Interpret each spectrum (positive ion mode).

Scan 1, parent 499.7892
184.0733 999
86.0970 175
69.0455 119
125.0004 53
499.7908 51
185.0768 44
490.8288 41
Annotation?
By mass alone: 86.0970 C5H12N+, 69.0455 C3H5N2+. No formula scored well. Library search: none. Eluted at 571 s.

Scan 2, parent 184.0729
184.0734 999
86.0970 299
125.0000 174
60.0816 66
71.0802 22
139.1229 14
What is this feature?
Composition C5H15NO4P+; not identified further. Estimated probability 1.00. Eluted at 577 s.
Chance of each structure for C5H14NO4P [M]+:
  Phosphocholine, C[N+](C)(C)CCOP(=O)([O-])O 0.48
  none of these 0.52
Peak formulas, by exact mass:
  60.0816 = C3H10N+ loss of C2H5O4P
  86.0970 = C5H12N+ loss of H3PO4

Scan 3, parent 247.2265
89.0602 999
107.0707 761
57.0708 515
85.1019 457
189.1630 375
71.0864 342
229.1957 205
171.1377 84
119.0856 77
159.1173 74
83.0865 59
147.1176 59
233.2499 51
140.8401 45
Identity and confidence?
Tentatively 2-(2-decoxyethoxy)ethanol, CCCCCCCCCCOCCOCCO or a related isomer (C14H30O3, [M+H]+). Likely class: Organooxygen compounds. Estimated probability 0.67. Eluted at 578 s.
Chance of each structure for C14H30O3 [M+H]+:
  2-(2-decoxyethoxy)ethanol, CCCCCCCCCCOCCOCCO 0.67
  none of these 0.33
Peak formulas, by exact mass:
  57.0708 = C4H9+ loss of C10H22O3
  71.0864 = C5H11+ loss of C9H20O3
  83.0865 = C6H11+ loss of C8H20O3
  85.1019 = C6H13+ loss of C8H18O3
  107.0707 = C4H11O3+ loss of C10H20

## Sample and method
MS platform: Q Exactive
Study design: LC-MS/MS data from mouse whole brain lipid extracts and lipid standard mixes were acquired to support FDR-controlled metabolite annotation for imaging mass spectrometry. The runs differ mainly in collision energy and sample type (brain extract vs standard mix).
Method: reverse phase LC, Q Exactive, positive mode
Run type: standard
Material: lipid standard mix
Data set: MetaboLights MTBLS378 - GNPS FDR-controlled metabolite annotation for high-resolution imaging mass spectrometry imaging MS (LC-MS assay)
Tags: GNPS Metabolomics MetaboLights
